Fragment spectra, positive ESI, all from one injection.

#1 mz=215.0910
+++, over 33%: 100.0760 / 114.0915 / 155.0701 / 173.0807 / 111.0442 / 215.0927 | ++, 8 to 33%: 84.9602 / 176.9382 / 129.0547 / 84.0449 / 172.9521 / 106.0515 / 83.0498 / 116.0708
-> Precursor loses C2H2O to 173.0807, C5H8O4 to 83.0498. Ion formula probably C10H15O5+. Another ion of the same compound would help confirm this. Eluted at 0.3 min.

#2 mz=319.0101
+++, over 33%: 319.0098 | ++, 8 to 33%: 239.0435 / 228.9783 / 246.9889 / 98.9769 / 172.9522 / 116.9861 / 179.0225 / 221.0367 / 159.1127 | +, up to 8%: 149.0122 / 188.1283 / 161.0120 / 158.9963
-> Precursor loses HPO3 to 239.0435, C6H10O4 to 172.9522. No confident formula. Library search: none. Eluted at 0.4 min.

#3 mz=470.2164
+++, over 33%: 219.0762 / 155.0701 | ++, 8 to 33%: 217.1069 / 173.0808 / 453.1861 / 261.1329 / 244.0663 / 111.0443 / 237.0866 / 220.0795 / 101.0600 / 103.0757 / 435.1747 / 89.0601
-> Fragments with one fitting formula: 89.0601 C4H9O2+. No confident formula. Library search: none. Eluted at 4.0 min.

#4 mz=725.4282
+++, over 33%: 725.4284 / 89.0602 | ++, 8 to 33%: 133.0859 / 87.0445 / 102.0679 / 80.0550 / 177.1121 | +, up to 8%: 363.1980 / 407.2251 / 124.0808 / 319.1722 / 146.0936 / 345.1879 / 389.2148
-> Ion C33H66NaO15+, likely [M+Na]+ of C33H66O15; structure open. Another ion of the same compound would help confirm this. Eluted at 4.2 min.

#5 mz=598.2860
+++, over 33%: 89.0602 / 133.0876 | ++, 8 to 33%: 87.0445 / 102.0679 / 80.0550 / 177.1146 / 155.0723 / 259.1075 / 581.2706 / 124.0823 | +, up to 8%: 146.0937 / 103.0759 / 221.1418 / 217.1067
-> Fragments with one fitting formula: 103.0759 C5H11O2+, 89.0602 C4H9O2+, 87.0445 C4H7O2+. No confident formula. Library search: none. Eluted at 4.3 min.

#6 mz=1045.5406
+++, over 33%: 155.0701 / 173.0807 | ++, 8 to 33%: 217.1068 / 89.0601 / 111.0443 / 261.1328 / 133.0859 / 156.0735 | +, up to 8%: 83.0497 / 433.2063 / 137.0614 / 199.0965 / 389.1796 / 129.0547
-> Fragments with one fitting formula: 89.0601 C4H9O2+, 83.0497 C5H7O+. No confident formula. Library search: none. Eluted at 5.0 min.

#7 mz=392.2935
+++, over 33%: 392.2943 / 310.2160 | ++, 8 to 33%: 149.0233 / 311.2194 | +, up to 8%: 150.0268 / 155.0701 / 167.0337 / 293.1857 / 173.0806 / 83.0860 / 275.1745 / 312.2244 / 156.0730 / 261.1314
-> Candidate ion formulas, none certain: C20H43NO4P+ 0.12. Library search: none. Eluted at 5.2 min.

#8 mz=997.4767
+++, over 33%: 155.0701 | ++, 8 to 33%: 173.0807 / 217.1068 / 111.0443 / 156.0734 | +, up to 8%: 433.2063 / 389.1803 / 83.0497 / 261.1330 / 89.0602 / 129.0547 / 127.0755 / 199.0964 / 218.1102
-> Fragments with one fitting formula: 89.0602 C4H9O2+, 83.0497 C5H7O+. No confident formula. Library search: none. Eluted at 5.5 min.

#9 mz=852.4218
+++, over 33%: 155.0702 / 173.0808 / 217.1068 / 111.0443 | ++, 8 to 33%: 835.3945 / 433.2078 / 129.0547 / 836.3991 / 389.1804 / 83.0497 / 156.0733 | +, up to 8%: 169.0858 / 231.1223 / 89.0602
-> Precursor loses NH3 to 835.3945. Fragments with one fitting formula: 89.0602 C4H9O2+, 83.0497 C5H7O+. No confident formula. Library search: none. Eluted at 5.7 min.

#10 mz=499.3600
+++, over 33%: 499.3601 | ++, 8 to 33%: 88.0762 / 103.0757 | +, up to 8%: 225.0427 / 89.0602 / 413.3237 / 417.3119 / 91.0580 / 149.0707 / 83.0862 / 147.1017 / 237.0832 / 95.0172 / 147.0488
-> Fragments with one fitting formula: 89.0602 C4H9O2+, 88.0762 C4H10NO+, 83.0862 C6H11+. No confident formula. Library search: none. Eluted at 8.3 min.

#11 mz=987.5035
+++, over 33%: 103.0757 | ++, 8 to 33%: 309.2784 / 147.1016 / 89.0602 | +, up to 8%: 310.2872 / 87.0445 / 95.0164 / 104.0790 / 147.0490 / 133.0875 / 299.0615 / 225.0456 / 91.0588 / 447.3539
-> Fragments with one fitting formula: 89.0602 C4H9O2+, 87.0445 C4H7O2+. No confident formula. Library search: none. Eluted at 10.6 min.

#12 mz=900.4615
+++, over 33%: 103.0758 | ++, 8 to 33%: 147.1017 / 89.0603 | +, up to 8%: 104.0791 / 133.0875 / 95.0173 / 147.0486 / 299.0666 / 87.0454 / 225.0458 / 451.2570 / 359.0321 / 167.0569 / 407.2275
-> Fragments with one fitting formula: 103.0758 C5H11O2+, 89.0603 C4H9O2+. No confident formula. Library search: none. Eluted at 10.8 min.

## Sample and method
Species: Homo sapiens
Mass spectrometer: Q Exactive
Study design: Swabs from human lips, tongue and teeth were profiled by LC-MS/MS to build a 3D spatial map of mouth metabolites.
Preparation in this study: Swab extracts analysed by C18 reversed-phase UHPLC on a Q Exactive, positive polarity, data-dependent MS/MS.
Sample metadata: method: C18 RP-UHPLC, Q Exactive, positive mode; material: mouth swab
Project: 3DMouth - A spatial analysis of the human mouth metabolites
Tags: Human, Swab, Mouth, Teeth
